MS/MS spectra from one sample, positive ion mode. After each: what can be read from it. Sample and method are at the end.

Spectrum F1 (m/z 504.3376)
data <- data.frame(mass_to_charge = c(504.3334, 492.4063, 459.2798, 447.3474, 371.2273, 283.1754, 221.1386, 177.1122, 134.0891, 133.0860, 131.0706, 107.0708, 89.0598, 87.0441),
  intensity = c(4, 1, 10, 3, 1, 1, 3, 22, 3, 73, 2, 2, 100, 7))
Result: Tentatively CCOCCOCCOCCOCCOCCOCCOCCOCCOCCOCCO (C22H46O11, [M+NH4]+). Class: Organooxygen compounds. Observed at 165 s.
Candidates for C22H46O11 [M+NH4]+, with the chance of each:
CCOCCOCCOCCOCCOCCOCCOCCOCCOCCOCCO 0.64
OCCOCCOCCOCCOCCCCOCCOCCOCCOCCOCCO 0.03
none of these 0.33

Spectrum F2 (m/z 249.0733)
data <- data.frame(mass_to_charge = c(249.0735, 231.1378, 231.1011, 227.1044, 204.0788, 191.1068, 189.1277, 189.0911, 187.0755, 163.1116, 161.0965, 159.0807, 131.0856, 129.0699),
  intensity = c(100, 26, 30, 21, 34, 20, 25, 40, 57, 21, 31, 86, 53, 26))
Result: Tentative composition C11H14NaO5+. This ion alone may not settle the call. Observed at 165 s.

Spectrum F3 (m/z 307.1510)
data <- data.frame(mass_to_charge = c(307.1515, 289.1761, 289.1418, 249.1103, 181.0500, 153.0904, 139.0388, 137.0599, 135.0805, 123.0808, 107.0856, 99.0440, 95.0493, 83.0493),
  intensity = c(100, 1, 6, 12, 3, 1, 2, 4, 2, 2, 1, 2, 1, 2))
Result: Likely formula C15H24O5 ([M+Na]+, ion C15H24NaO5+). This scan alone may not settle the call. Observed at 165 s.

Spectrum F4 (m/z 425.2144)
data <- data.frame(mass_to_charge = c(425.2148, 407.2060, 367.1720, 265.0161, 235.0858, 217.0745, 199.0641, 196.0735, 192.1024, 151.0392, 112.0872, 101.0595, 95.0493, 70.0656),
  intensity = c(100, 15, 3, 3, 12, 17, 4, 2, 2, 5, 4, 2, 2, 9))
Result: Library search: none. No confident formula. Low-mass fragments fit 112.0872 C5H10N3+, 101.0595 C5H9O2+, 95.0493 C6H7O+, 70.0656 C4H8N+. Observed at 165 s.

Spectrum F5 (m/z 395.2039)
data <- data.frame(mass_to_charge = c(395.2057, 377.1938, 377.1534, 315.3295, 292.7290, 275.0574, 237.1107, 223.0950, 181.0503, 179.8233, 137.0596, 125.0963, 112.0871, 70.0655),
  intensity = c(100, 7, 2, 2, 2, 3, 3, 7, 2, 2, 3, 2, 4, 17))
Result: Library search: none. Formula candidates: C17H27N6O5+ (score 0.10, explains 59%). Losses from the precursor: H2O to 377.1938. Low-mass fragments fit 125.0963 C8H13O+, 112.0871 C5H10N3+, 70.0655 C4H8N+. Observed at 166 s.

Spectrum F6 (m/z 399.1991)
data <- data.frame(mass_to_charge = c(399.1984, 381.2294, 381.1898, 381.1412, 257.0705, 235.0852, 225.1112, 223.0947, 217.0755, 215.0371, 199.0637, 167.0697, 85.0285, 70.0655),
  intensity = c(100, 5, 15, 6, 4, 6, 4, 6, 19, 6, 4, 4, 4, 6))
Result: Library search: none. No confident formula. Losses from the precursor: H2O to 381.1898. Low-mass fragments fit 85.0285 C4H5O2+, 70.0655 C4H8N+. Observed at 166 s.

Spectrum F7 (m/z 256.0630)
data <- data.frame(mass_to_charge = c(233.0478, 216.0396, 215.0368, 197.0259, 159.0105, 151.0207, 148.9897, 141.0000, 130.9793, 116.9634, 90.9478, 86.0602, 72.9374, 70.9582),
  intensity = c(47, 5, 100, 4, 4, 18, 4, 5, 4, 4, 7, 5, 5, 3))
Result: Likely iron adduct ion: FeC10H18NO3+. Observed at 166 s.

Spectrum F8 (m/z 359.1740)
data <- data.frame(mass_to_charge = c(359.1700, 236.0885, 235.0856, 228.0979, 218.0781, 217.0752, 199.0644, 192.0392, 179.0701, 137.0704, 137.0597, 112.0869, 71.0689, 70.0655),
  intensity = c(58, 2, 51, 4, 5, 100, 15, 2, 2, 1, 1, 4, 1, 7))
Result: Reads as metal adduct ion. Observed at 167 s.

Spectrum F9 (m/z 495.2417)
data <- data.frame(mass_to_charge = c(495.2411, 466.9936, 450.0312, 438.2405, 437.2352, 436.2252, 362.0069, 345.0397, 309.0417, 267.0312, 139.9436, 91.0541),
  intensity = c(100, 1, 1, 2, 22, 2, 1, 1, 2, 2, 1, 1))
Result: Tentative composition C20H40NaO12+. This scan alone may not settle the call. Observed at 167 s.

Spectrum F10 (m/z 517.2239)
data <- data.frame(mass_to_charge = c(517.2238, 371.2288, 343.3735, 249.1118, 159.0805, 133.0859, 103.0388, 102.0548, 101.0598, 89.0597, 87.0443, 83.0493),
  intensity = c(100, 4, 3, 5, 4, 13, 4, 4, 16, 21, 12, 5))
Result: Likely formula C22H38O12 ([M+Na]+, ion C22H38NaO12+). This scan alone may not settle the call. Observed at 167 s.

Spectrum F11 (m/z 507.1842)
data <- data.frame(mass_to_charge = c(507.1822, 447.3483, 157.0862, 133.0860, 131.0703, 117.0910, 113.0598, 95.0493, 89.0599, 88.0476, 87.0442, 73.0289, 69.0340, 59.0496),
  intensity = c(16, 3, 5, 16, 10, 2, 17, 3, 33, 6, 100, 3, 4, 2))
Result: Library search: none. Formula candidates: C25H31O11+ (score 0.38, explains 87%); C23H32NaO11+ (score 0.11, explains 87%). Low-mass fragments fit 133.0860 C6H13O3+, 131.0703 C6H11O3+, 113.0598 C6H9O2+, 89.0599 C4H9O2+, 87.0442 C4H7O2+. Observed at 168 s.

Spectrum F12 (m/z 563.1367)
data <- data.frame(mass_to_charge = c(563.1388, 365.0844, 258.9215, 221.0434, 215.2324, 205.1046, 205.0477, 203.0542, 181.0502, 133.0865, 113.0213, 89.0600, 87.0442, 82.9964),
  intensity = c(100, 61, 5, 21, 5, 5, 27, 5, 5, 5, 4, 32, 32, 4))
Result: [M+Na]+ of C24H28O14; a weak lead is COc1cc(C(=O)OCC2OC(Oc3c(OC)cc(C(=O)O)cc3OC)C(O)C(O)C2O)cc(OC)c1O or something close to it. Class: Tannins. Observed at 169 s.
Candidates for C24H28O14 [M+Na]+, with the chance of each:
COc1cc(C(=O)OCC2OC(Oc3c(OC)cc(C(=O)O)cc3OC)C(O)C(O)C2O)cc(OC)c1O 0.59
COc1cc(C(=O)OCC2OC(OC(=O)c3cc(OC)c(O)c(OC)c3)C(O)C(O)C2O)cc(OC)c1O 0.12
none of these 0.29

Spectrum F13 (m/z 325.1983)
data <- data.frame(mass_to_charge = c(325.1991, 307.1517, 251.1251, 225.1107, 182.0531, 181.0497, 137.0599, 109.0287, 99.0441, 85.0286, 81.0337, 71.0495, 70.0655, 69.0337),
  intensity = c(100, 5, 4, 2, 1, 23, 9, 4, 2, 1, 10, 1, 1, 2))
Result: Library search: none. No confident formula. Low-mass fragments fit 109.0287 C6H5O2+, 99.0441 C5H7O2+, 81.0337 C5H5O+, 69.0337 C4H5O+. Observed at 169 s.

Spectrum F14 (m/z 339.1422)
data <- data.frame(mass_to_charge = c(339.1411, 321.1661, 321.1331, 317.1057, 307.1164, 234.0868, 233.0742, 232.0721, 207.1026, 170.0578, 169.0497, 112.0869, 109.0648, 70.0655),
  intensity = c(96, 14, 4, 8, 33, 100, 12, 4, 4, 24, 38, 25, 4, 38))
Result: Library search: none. No confident formula. Losses from the precursor: CH4O to 307.1164. Low-mass fragments fit 169.0497 C8H9O4+, 112.0869 C5H10N3+, 70.0655 C4H8N+. Observed at 170 s.

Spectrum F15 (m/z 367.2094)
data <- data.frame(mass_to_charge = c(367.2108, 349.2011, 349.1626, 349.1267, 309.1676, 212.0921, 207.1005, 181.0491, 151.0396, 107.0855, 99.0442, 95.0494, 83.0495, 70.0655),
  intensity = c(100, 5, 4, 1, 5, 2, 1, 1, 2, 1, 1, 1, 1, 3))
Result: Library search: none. No confident formula. Low-mass fragments fit 107.0855 C8H11+, 99.0442 C5H7O2+, 95.0494 C6H7O+, 83.0495 C5H7O+, 70.0655 C4H8N+. Observed at 170 s.

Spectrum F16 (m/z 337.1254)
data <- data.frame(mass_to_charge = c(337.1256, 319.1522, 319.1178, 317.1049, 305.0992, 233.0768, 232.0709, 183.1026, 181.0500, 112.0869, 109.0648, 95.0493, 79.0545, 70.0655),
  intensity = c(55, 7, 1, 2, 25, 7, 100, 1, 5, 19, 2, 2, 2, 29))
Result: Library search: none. Formula candidates: C13H17N6O5+ (score 0.51, explains 75%). Top candidate: [M+H]+ of C13H16N6O5. Losses from the precursor: CH4O to 305.0992. Low-mass fragments fit 112.0869 C5H10N3+, 70.0655 C4H8N+. Observed at 170 s.

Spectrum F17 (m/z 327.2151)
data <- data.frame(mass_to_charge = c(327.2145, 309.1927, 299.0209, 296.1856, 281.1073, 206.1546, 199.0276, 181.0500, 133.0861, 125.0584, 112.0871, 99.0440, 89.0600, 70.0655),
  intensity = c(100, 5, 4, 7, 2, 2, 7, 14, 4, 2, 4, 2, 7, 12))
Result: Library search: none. No confident formula. Low-mass fragments fit 133.0861 C6H13O3+, 112.0871 C5H10N3+, 99.0440 C5H7O2+, 89.0600 C4H9O2+, 70.0655 C4H8N+. Observed at 171 s.

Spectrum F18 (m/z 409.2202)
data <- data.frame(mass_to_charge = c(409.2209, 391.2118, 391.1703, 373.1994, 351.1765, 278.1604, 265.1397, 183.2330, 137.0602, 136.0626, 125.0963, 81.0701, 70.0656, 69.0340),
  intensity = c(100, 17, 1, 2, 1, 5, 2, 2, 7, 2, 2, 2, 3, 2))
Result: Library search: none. No confident formula. Losses from the precursor: 2 H2O to 373.1994. Low-mass fragments fit 137.0602 C8H9O2+, 125.0963 C8H13O+, 81.0701 C6H9+, 70.0656 C4H8N+, 69.0340 C4H5O+. Observed at 172 s.

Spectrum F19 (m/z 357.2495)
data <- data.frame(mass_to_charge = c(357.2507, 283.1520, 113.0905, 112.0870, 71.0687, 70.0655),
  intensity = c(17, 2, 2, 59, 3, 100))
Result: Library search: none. Formula candidates: C17H33N4O4+ (score 0.48, explains 86%). Low-mass fragments fit 112.0870 C5H10N3+, 70.0655 C4H8N+. Observed at 173 s.

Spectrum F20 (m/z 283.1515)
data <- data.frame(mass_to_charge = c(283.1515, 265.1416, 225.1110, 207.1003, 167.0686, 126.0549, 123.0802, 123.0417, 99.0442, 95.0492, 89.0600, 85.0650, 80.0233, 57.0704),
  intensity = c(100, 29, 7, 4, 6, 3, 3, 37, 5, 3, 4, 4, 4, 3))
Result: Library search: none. Formula candidates: C13H24NaO5+ (score 0.18, explains 75%). Losses from the precursor: H2O to 265.1416. Low-mass fragments fit 99.0442 C5H7O2+, 89.0600 C4H9O2+, 85.0650 C5H9O+, 57.0704 C4H9+. Observed at 173 s.

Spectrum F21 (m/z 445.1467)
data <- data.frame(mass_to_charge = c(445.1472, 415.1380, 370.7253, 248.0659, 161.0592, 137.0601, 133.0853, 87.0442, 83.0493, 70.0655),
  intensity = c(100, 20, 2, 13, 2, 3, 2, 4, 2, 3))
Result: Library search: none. No confident formula. Losses from the precursor: CH2O to 415.1380. Low-mass fragments fit 137.0601 C8H9O2+, 87.0442 C4H7O2+, 83.0493 C5H7O+, 70.0655 C4H8N+. Observed at 173 s.

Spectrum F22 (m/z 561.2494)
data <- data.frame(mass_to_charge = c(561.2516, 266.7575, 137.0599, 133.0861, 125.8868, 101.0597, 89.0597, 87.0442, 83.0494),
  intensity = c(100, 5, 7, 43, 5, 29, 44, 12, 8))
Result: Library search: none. No confident formula. Low-mass fragments fit 133.0861 C6H13O3+, 101.0597 C5H9O2+, 89.0597 C4H9O2+, 87.0442 C4H7O2+, 83.0494 C5H7O+. Observed at 174 s.

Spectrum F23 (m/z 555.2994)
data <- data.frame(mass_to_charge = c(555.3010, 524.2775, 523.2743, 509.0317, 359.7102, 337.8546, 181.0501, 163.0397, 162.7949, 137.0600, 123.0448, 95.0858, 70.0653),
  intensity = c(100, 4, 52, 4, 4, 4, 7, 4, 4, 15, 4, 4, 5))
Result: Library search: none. Formula candidates: C25H47O13+ (score 0.47, explains 62%). Losses from the precursor: CH4O to 523.2743. Low-mass fragments fit 137.0600 C8H9O2+, 123.0448 C7H7O2+, 95.0858 C7H11+, 70.0653 C4H8N+. Observed at 174 s.

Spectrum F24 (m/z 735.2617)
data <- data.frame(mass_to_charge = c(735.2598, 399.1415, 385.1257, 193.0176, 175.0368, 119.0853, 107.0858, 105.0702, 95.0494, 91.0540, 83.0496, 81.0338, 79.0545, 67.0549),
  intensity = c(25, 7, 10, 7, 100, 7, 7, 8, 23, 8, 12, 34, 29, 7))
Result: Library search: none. No confident formula. Low-mass fragments fit 107.0858 C8H11+, 105.0702 C8H9+, 95.0494 C6H7O+, 91.0540 C7H7+, 83.0496 C5H7O+, 81.0338 C5H5O+, 79.0545 C6H7+, 67.0549 C5H7+. Observed at 175 s.

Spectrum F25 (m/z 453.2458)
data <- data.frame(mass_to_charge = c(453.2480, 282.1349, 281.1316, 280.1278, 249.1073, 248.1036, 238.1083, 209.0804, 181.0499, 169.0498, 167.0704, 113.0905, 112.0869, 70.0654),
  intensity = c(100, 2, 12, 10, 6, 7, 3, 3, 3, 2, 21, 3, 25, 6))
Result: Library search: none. No confident formula. Low-mass fragments fit 169.0498 C8H9O4+, 112.0869 C5H10N3+, 70.0654 C4H8N+. Observed at 175 s.

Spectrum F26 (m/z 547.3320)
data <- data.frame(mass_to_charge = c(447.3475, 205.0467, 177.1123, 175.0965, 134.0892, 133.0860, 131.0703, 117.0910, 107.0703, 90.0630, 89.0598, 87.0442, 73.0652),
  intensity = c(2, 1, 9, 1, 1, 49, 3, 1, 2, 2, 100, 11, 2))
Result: [M+H]+ of C24H50O13; probably dodecaethylene glycol, OCCOCCOCCOCCOCCOCCOCCOCCOCCOCCOCCOCCO or a near isomer. Class: Organooxygen compounds. Observed at 176 s.
Candidates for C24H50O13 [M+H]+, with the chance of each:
dodecaethylene glycol, OCCOCCOCCOCCOCCOCCOCCOCCOCCOCCOCCOCCO 0.42
none of these 0.58

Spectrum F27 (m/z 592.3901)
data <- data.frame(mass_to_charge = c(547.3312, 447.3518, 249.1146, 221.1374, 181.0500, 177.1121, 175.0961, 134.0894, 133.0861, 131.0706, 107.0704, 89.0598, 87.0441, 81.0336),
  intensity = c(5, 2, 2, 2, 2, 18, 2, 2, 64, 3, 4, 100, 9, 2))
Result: Likely formula C26H54O13 ([M+NH4]+, ion C26H58NO13+). Class: Organooxygen compounds. Observed at 177 s.
Candidates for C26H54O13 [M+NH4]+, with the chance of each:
CCOCCOCCOCCOCCOCCOCCOCCOCCOCCOCCOCCOCCO 0.43
OCCOCCOCCOCCOCCOCCCCOCCOCCOCCOCCOCCOCCO 0.05
none of these 0.52

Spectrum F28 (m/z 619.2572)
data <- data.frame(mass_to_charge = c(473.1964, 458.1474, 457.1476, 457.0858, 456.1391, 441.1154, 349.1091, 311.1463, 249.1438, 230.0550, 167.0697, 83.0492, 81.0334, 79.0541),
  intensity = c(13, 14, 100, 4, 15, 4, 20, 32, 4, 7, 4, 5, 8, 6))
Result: Ion formula C26H44NaO15+; adduct and structure open. This scan alone may not settle the call. Observed at 177 s.

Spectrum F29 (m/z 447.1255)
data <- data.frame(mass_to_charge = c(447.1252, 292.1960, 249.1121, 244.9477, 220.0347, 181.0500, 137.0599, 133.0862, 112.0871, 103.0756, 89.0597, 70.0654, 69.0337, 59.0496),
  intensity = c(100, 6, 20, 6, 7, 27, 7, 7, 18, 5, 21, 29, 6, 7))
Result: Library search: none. Formula candidates: C18H19N6O8+ (score 0.10, explains 84%). Low-mass fragments fit 133.0862 C6H13O3+, 112.0871 C5H10N3+, 103.0756 C5H11O2+, 89.0597 C4H9O2+, 70.0654 C4H8N+, 69.0337 C4H5O+, 59.0496 C3H7O+. Observed at 177 s.

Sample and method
MS platform: Q Exactive
Sample: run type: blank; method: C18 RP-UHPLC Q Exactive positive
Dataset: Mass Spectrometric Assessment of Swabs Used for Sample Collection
Keywords: Swab, metabolomics, GNPS, feces
Repository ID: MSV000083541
